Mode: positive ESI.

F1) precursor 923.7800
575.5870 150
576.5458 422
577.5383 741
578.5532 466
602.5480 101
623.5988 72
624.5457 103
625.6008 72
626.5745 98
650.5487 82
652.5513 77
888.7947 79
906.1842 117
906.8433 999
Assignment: Tentative composition C59H104NO6+. The selected precursor is its M+1 isotope peak. Elutes at 68.4 min.

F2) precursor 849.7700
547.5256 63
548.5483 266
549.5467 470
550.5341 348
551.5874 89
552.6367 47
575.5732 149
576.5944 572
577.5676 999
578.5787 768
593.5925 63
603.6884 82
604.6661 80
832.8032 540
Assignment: Composition C53H102NO6+; not identified further. The selected precursor is its M+1 isotope peak. Elutes at 68.8 min.

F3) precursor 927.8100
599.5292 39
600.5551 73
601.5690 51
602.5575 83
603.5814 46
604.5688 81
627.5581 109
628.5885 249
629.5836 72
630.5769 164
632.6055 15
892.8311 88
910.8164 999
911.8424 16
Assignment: Tentative composition C59H108NO6+. The selected precursor is its M+1 isotope peak. Elutes at 70.1 min.

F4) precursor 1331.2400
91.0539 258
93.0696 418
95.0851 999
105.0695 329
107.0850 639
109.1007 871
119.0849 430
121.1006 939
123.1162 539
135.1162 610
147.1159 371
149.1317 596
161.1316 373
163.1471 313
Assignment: Fragments with one fitting formula: 163.1471 C12H19+, 161.1316 C12H17+, 149.1317 C11H17+, 147.1159 C11H15+, 135.1162 C10H15+, 123.1162 C9H15+, 121.1006 C9H13+, 119.0849 C9H11+, 109.1007 C8H13+, 107.0850 C8H11+, 105.0695 C8H9+, 95.0851 C7H11+, 93.0696 C7H9+, 91.0539 C7H7+. Commonly read as 91.0539 (benzyl or tropylium), though other structures fit. No formula scored well. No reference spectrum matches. Elutes at 75.1 min.

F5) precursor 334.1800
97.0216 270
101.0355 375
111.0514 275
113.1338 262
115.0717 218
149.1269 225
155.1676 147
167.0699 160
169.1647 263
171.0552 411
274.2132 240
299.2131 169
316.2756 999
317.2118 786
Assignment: No formula scored well. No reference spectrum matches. Elutes at 75.5 min.

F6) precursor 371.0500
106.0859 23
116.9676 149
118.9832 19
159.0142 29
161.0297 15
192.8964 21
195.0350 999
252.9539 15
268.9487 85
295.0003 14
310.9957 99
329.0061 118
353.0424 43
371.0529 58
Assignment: Tentative formulas, best first: C15H16FN2O4S2+ (score 0.36, explains 96%). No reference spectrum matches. Elutes at 77.2 min.

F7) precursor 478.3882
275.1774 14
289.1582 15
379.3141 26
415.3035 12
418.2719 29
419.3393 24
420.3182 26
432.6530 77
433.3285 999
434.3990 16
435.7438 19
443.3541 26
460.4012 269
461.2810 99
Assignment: Tentative formulas, best first: C29H52NO4+ (score 0.21, explains 38%). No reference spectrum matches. Elutes at 77.8 min.

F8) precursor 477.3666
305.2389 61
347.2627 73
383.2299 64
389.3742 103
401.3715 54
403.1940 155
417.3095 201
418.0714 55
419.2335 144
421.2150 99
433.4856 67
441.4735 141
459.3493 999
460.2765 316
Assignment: Tentative composition C28H49N2O4+. Elutes at 78.3 min.

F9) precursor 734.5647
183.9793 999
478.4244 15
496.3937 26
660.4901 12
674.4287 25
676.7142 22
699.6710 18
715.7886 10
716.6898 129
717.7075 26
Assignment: Tentative formulas, best first: C40H81NO8P+ (score 0.54, explains 50%). If right, neutral C40H80NO8P, [M+H]+. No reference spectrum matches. Elutes at 78.4 min.

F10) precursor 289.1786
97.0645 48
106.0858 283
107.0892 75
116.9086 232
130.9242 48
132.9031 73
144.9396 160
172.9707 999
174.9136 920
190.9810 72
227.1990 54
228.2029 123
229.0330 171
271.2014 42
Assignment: Tentative composition C18H25O3+. This scan alone may not settle the call. Some main peaks are unassigned, so the spectrum may be mixed. Elutes at 79.0 min.

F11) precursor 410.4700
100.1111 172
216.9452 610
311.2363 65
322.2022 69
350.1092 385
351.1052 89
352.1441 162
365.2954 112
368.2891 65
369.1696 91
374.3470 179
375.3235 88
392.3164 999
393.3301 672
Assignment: Tentative composition C28H60N+. Some main peaks are unassigned, so the spectrum may be mixed. Elutes at 80.8 min.

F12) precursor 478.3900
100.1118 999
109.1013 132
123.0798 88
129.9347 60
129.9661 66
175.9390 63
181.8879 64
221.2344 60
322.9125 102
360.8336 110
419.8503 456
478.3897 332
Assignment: Fragments with one fitting formula: 109.1013 C8H13+, 100.1118 C6H14N+. No formula scored well. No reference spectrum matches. Elutes at 81.3 min.

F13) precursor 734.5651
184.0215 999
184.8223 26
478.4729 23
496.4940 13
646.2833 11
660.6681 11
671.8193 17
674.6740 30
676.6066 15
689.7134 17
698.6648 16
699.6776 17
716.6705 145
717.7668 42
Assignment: Tentative formulas, best first: C40H81NO8P+ (score 0.32, explains 42%). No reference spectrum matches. Elutes at 81.5 min.

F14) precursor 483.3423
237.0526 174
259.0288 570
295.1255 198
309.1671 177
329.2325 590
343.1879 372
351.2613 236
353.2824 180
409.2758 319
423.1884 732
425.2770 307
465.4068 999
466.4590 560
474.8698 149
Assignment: Tentative composition C29H48NaO4+. This ion alone may not settle the call. Elutes at 85.0 min.

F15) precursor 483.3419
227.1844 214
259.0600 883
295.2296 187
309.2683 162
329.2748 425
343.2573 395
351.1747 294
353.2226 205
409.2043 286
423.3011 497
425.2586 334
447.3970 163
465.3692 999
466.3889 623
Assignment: Tentative composition C29H48NaO4+. This ion alone may not settle the call. Elutes at 86.1 min.

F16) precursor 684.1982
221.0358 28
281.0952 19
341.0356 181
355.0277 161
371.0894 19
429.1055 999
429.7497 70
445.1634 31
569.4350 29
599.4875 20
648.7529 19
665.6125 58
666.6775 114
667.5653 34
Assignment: Likely siloxane background ion. This scan alone may not settle the call. Elutes at 86.6 min.

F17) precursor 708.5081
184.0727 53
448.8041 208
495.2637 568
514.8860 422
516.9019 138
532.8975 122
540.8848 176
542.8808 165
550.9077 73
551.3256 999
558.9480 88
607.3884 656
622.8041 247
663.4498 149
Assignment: Mass differences fit C2H7N to 663.4498. Tentative formulas, best first: C44H71NO4P+ (score 0.09, explains 44%). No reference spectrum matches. Elutes at 87.0 min.

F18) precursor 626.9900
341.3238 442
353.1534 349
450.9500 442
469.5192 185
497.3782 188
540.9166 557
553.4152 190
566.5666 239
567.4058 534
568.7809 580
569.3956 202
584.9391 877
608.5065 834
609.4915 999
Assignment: Likely inorganic or metal-containing ion. This scan alone may not settle the call. Elutes at 88.0 min.

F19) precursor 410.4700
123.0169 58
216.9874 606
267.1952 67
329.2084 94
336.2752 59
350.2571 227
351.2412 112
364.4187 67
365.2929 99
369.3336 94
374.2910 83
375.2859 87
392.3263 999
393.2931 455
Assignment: Tentative composition C28H60N+. Some main peaks are unassigned, so the spectrum may be mixed. Elutes at 90.0 min.

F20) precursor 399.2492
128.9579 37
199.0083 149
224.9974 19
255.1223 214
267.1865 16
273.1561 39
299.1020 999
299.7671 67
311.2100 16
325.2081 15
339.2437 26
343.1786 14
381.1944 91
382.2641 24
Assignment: Composition C18H40O7P+; not identified further. This scan alone may not settle the call. Some main peaks are unassigned, so the spectrum may be mixed. Elutes at 90.1 min.

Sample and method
Organism or sample type: Mus musculus
Acquired on: LTQ Orbitrap Velos
Material: lung
Method: lipidomics LC-MS/MS positive mode, LTQ Orbitrap Velos
Time: 1 days
Study: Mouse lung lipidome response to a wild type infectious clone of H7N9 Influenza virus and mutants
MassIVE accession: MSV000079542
